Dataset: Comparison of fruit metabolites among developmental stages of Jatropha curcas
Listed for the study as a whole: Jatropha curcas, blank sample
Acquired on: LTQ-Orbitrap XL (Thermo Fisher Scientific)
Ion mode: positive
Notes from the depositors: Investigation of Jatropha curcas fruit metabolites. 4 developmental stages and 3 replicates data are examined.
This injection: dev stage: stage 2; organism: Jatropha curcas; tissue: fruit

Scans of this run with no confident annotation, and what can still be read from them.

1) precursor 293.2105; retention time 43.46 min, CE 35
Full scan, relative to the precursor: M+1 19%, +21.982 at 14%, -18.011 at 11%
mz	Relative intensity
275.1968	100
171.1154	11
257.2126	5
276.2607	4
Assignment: Best ion formula, uncertain: C18H29O3+. A better scan would help confirm this.

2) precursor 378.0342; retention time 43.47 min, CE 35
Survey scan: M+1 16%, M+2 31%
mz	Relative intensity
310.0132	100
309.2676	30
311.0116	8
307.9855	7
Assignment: Reads as inorganic or metal-containing ion. A better scan would help confirm this. (p = 0.78)

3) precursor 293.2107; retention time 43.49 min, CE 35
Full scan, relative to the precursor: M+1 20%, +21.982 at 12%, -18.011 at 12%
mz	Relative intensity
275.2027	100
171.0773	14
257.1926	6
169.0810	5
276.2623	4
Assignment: Best ion formula, uncertain: C18H29O3+. A better scan would help confirm this. (p = 0.77).
Fragment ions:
275.2027: C18H27O2+ (loss of H2O)

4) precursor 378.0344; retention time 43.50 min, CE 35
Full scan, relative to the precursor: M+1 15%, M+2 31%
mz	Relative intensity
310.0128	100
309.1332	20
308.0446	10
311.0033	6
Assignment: Reads as inorganic or metal-containing ion. A better scan would help confirm this. (p = 0.78)

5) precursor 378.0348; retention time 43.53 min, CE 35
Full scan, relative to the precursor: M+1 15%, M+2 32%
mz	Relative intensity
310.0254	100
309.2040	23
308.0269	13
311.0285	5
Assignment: Reads as inorganic or metal-containing ion. A better scan would help confirm this. (p = 0.78)

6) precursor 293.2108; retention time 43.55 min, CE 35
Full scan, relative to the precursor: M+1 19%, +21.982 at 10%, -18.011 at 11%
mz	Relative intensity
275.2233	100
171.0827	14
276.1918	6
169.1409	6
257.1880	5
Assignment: Best ion formula, uncertain: C18H29O3+. A better scan would help confirm this. Much of the strong signal is not assigned to this ion.

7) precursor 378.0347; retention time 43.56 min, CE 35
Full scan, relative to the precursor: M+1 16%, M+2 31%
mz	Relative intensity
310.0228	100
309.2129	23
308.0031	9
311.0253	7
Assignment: Reads as inorganic or metal-containing ion. A better scan would help confirm this. (p = 0.78)

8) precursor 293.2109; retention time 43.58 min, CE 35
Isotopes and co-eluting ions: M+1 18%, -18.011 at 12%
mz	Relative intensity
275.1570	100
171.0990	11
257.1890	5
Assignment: Best ion formula, uncertain: C18H29O3+. A better scan would help confirm this. Much of the strong signal is not assigned to this ion.

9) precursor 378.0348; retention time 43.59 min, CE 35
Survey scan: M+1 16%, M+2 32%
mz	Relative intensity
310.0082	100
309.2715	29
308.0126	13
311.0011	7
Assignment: Reads as inorganic or metal-containing ion. A better scan would help confirm this. (p = 0.78)

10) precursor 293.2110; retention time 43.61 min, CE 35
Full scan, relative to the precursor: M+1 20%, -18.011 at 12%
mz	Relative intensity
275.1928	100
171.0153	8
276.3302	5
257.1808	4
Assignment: Best ion formula, uncertain: C18H29O3+. A better scan would help confirm this. Much of the strong signal is not assigned to this ion.

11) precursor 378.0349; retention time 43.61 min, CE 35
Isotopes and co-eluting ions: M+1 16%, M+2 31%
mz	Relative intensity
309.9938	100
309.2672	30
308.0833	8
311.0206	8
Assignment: Reads as inorganic or metal-containing ion. A better scan would help confirm this. (p = 0.78)

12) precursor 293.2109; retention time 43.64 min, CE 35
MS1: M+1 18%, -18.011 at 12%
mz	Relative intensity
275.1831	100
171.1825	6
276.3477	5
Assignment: Best ion formula, uncertain: C18H29O3+. A better scan would help confirm this. Much of the strong signal is not assigned to this ion.

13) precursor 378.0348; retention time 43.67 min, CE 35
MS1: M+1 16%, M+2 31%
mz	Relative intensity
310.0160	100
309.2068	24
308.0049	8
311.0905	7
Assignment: Reads as inorganic or metal-containing ion. A better scan would help confirm this. (p = 0.78)

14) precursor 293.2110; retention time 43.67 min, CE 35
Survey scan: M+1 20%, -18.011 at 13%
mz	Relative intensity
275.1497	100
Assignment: Best ion formula, uncertain: C18H29O3+. A better scan would help confirm this. Much of the strong signal is not assigned to this ion.

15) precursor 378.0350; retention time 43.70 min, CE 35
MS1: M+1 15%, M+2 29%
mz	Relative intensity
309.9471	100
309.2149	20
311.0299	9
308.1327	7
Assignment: Reads as inorganic or metal-containing ion. A better scan would help confirm this. (p = 0.78)

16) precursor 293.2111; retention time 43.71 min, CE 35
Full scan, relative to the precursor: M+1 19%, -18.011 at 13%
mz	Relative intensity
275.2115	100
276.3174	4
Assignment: Best ion formula, uncertain: C18H29O3+. A better scan would help confirm this. Much of the strong signal is not assigned to this ion.

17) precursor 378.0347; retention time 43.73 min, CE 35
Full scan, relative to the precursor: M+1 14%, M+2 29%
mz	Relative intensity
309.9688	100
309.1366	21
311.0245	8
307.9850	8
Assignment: Reads as inorganic or metal-containing ion. A better scan would help confirm this. (p = 0.78)

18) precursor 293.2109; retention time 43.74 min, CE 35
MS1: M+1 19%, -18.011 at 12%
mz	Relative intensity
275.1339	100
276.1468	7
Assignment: Best ion formula, uncertain: C18H29O3+. A better scan would help confirm this. Much of the strong signal is not assigned to this ion.

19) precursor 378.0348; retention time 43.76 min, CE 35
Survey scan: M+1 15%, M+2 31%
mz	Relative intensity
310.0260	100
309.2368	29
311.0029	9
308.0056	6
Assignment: Reads as inorganic or metal-containing ion. A better scan would help confirm this. (p = 0.78)

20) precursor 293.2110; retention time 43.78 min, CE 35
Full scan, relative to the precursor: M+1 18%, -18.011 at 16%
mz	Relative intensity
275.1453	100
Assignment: Best ion formula, uncertain: C18H29O3+. A better scan would help confirm this. Much of the strong signal is not assigned to this ion.

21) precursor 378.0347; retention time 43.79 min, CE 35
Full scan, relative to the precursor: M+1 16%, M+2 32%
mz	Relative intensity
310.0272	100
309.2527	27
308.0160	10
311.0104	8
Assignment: Reads as inorganic or metal-containing ion. A better scan would help confirm this. (p = 0.78)

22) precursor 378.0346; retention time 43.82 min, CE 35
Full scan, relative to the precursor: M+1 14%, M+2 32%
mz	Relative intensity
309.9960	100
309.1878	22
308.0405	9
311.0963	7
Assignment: Reads as inorganic or metal-containing ion. A better scan would help confirm this. (p = 0.78)

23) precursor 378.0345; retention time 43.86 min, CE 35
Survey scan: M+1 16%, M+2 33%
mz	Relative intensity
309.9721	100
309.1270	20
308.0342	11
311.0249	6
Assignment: Reads as inorganic or metal-containing ion. A better scan would help confirm this. (p = 0.78)

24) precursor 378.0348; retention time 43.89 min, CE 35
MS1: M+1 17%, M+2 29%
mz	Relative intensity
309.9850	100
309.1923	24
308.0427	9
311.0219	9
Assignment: Reads as inorganic or metal-containing ion. A better scan would help confirm this. (p = 0.78)

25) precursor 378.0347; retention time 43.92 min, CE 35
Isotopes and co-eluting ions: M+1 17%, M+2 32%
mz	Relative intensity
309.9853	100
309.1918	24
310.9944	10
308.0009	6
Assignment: Reads as inorganic or metal-containing ion. A better scan would help confirm this. (p = 0.78)

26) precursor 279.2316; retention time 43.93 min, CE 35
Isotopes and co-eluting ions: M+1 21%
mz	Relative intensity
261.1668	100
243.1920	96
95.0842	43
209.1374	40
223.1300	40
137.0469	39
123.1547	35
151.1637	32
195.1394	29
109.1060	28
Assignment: Best ion formula, uncertain: C18H31O2+. The call may need more than this one scan. Much of the strong signal is not assigned to this ion.

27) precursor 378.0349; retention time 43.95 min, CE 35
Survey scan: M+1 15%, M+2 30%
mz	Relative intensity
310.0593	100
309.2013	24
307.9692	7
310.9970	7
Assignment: Reads as inorganic or metal-containing ion. A better scan would help confirm this. (p = 0.78)

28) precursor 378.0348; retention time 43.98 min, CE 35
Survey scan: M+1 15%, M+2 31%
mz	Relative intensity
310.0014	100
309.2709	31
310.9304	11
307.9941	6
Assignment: Reads as inorganic or metal-containing ion. A better scan would help confirm this. (p = 0.78)

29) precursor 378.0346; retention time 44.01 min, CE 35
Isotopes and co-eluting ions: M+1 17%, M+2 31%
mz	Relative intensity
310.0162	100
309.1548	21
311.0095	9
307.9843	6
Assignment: Reads as inorganic or metal-containing ion. A better scan would help confirm this. (p = 0.78)

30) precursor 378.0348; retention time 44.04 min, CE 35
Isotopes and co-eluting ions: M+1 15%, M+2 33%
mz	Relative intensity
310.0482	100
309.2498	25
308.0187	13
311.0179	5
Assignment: Reads as inorganic or metal-containing ion. A better scan would help confirm this. (p = 0.78)

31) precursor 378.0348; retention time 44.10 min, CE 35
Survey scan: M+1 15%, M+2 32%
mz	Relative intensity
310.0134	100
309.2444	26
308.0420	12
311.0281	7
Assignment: Reads as inorganic or metal-containing ion. A better scan would help confirm this. (p = 0.78)

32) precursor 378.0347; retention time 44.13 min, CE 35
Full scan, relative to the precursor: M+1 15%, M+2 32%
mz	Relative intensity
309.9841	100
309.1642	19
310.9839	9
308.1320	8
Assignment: Reads as inorganic or metal-containing ion. (p = 0.80)

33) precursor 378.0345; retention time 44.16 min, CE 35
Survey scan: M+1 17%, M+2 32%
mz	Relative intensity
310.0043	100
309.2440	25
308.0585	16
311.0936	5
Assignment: Reads as inorganic or metal-containing ion. A better scan would help confirm this. (p = 0.78)

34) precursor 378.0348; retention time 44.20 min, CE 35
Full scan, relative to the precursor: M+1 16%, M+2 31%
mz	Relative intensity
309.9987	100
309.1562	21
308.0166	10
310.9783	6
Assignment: Reads as inorganic or metal-containing ion. A better scan would help confirm this. (p = 0.78)
